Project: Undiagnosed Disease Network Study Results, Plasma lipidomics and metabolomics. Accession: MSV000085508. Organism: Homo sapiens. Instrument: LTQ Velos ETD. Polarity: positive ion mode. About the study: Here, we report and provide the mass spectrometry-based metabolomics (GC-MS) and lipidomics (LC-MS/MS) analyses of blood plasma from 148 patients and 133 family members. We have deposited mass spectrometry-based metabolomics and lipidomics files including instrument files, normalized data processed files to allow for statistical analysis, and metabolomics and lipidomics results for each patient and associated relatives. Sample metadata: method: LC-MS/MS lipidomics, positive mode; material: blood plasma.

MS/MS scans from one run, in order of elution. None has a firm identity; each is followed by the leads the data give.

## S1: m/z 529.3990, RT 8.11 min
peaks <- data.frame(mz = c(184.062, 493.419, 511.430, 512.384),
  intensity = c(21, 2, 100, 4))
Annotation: Tentative composition C32H53N2O4+. A better scan would help confirm this. Some main peaks are unassigned, so the spectrum may be mixed.

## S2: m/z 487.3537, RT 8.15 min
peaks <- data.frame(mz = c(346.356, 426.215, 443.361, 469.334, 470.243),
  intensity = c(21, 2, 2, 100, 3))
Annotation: Tentative composition C29H47N2O4+. A better scan would help confirm this. Some main peaks are unassigned, so the spectrum may be mixed.

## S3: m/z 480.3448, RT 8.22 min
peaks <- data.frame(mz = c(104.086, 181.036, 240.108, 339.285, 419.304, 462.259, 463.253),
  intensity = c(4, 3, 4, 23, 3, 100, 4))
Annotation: Ion formula C24H51NO6P+; adduct and structure open. A better scan would help confirm this.

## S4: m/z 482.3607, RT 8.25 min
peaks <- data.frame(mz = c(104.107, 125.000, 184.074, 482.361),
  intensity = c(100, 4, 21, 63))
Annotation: Probably LPC O-16:0, C24H52NO6P, as [M+H]+.
Peak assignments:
- 104.107 = C5H14NO+
- 184.074 = C5H15NO4P+
- 482.361 = C24H53NO6P+ (precursor)

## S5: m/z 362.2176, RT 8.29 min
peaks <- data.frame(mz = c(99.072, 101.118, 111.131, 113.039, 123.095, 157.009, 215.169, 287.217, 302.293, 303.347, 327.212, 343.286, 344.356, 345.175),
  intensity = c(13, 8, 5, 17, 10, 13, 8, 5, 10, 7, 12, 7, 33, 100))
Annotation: Ion formula C17H32NO7+; adduct and structure open. A better scan would help confirm this.

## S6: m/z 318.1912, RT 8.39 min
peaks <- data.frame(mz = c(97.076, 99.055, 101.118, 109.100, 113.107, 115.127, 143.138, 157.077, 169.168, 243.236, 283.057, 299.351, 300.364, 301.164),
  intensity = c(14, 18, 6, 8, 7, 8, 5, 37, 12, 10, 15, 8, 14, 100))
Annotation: Ion formula C15H28NO6+; adduct and structure open. A better scan would help confirm this.

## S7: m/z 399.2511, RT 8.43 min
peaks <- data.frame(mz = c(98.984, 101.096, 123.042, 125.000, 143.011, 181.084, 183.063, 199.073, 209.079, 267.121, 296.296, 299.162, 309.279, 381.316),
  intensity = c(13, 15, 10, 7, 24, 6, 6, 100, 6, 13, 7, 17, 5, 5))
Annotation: Likely Tri(butoxyethyl)phosphate, CCCCOCCOP(=O)(OCCOCCCC)OCCOCCCC (C18H39O7P, [M+H]+). Likely class: Organic phosphoric acids and derivatives.
Peak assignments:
- 98.984 = H4O4P+
- 101.096 = C6H13O+ from *CCOCCCC
- 125.000 = C2H6O4P+
- 143.011 = C2H8O5P+
- 199.073 = C6H16O5P+
- 299.162 = C12H28O6P+ from *OP(=O)(OCCOCCCC)OCCOCCCC
Candidates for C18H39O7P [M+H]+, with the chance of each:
- Tri(butoxyethyl)phosphate, CCCCOCCOP(=O)(OCCOCCCC)OCCOCCCC, p=88%
- not listed, p=12%

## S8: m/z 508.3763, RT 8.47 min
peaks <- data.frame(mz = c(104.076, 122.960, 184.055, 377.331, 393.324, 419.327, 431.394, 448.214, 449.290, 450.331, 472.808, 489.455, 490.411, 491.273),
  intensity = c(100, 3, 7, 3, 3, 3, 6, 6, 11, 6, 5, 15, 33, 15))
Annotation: Tentative composition C26H55NO6P+.

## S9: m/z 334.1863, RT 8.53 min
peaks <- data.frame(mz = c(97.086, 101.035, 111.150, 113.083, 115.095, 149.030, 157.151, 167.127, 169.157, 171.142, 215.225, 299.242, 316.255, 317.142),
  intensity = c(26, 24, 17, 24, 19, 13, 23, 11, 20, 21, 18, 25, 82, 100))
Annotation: Tentative composition C15H28NO7+. A better scan would help confirm this.

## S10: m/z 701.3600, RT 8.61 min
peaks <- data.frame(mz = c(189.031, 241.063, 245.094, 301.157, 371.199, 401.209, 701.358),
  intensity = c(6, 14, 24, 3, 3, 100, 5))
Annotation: Tentative composition C35H59O10P2+.
Peak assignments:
- 189.031 = C7H10O4P+
- 241.063 = C11H14O4P+
- 245.094 = C11H18O4P+
- 401.209 = C20H34O6P+
- 701.358 = C35H59O10P2+ (precursor)

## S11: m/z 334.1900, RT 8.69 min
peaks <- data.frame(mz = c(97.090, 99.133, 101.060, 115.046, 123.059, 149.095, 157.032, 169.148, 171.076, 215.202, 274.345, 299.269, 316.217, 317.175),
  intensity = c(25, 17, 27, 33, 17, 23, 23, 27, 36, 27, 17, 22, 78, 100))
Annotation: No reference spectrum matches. No formula scored well. Fragments with one fitting formula: 171.076 C7H11N2O3+, 101.060 C5H9O2+.

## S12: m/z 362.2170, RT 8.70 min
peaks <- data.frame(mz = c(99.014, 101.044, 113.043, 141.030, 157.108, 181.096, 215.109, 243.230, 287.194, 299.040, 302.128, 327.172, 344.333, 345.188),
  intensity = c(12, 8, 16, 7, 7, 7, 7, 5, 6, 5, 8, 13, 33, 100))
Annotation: Ion formula C17H32NO7+; adduct and structure open. A better scan would help confirm this.

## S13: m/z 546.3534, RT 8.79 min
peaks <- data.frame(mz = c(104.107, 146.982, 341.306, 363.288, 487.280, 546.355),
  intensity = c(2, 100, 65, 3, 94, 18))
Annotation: Probably LPC 18:0, C26H54NO7P, as [M+Na]+.
Peak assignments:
- 146.982 = C2H5NaO4P+
- 341.306 = C21H41O3+
- 487.280 = C23H45NaO7P+ (C3H9N lost)
- 546.355 = C26H54NNaO7P+ (precursor)

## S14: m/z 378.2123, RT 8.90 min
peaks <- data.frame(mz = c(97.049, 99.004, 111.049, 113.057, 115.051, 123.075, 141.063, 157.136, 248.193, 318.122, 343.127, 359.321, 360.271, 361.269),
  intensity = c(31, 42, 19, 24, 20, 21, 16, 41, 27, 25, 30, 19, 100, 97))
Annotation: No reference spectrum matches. No formula scored well.

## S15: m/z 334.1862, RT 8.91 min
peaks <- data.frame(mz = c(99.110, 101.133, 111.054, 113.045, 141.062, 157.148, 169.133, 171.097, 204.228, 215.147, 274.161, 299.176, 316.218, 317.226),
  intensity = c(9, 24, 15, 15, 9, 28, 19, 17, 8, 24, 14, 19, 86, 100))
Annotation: Tentative composition C15H28NO7+. A better scan would help confirm this.

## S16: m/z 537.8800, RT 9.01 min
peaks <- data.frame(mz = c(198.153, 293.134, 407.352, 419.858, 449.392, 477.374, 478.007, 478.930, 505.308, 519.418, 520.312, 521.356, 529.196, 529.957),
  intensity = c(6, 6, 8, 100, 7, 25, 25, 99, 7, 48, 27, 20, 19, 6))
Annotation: Reads as inorganic or metal-containing ion. A better scan would help confirm this.

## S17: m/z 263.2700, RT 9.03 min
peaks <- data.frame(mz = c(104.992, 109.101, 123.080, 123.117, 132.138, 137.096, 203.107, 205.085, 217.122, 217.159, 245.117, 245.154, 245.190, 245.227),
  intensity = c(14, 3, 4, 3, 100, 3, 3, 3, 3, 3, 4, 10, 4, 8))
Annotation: Tentative composition C14H35N2O2+.
Peak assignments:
- 132.138 = C7H18NO+

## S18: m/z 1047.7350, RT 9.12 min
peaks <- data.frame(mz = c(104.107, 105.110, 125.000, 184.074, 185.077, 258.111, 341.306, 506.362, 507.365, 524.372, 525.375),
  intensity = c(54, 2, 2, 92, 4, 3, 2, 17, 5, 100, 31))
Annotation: Ion formula C52H109N2O14P2+; adduct and structure open.
Peak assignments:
- 104.107 = C5H14NO+
- 184.074 = C5H15NO4P+

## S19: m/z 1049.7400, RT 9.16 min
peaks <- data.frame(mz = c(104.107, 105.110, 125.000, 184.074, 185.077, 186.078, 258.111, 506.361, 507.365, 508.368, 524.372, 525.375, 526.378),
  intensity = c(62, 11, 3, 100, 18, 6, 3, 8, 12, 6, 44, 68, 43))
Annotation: Ion formula C52H109N2O14P2+; adduct and structure open. The selected precursor is its M+2 isotope peak.

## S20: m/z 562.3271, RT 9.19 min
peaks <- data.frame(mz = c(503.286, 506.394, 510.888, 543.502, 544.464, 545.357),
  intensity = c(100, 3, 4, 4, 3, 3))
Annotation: Ion formula C26H54KNO7P+; adduct and structure open. A better scan would help confirm this.

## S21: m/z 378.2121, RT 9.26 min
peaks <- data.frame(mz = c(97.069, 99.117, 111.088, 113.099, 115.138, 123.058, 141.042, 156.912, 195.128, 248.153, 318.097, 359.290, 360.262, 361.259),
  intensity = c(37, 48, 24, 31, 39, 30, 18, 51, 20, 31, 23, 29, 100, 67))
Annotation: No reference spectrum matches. No formula scored well. Fragments with one fitting formula: 99.117 C7H15+.

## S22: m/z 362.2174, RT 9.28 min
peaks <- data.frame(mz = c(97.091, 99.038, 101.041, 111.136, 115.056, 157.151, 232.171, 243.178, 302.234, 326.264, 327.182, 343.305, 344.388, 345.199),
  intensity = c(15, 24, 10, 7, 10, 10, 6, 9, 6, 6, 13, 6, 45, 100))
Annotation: Ion formula C17H32NO7+; adduct and structure open. A better scan would help confirm this.

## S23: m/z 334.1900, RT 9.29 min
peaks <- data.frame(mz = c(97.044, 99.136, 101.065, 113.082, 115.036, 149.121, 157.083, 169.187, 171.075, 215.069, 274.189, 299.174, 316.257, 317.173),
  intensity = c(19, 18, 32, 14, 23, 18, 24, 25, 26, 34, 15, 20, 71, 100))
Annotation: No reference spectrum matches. No formula scored well. Fragments with one fitting formula: 113.082 C4H9N4+.

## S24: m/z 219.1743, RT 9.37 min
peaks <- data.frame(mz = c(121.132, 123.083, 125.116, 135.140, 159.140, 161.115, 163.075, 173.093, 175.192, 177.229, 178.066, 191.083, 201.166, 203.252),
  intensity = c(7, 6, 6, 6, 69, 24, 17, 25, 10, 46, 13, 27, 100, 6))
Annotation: Tentative composition C15H23O+. A better scan would help confirm this.

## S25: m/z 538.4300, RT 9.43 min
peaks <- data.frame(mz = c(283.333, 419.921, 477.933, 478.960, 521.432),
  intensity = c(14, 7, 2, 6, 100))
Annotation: Ion formula C28H60NO8+; adduct and structure open. A better scan would help confirm this.

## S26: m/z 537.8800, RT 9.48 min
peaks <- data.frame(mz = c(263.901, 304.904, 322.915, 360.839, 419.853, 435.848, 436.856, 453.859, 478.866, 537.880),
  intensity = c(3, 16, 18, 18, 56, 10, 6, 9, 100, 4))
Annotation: Reads as inorganic or metal-containing ion.

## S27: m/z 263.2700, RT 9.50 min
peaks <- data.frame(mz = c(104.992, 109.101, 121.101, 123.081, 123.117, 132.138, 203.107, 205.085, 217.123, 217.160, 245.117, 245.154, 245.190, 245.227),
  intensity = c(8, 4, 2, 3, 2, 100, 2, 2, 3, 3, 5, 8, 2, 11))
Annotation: Tentative composition C14H35N2O2+.
Peak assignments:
- 132.138 = C7H18NO+

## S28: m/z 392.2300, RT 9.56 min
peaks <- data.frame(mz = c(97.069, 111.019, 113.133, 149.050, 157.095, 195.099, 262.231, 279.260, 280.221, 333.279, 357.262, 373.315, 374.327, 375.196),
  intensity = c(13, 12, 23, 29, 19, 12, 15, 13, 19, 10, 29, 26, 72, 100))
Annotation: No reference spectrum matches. No formula scored well. Fragments with one fitting formula: 113.133 C8H17+, 111.019 C4H3N2O2+.

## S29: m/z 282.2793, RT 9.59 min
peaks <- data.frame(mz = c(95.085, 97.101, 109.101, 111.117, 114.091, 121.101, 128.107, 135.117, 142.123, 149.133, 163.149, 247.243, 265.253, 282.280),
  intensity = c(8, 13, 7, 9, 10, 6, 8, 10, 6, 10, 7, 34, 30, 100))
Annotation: Tentatively the lipid FA 18:1 amide (C18H35NO, [M+H]+).
Peak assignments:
- 95.085 = C7H11+
- 97.101 = C7H13+
- 109.101 = C8H13+
- 111.117 = C8H15+
- 114.091 = C6H12NO+
- 121.101 = C9H13+
- 128.107 = C7H14NO+
- 135.117 = C10H15+
- 142.123 = C8H16NO+
- 149.133 = C11H17+
- 247.243 = C18H31+ (H2O + NH3 lost)
- 265.253 = C18H33O+ (NH3 lost)
- 282.280 = C18H36NO+ (precursor)
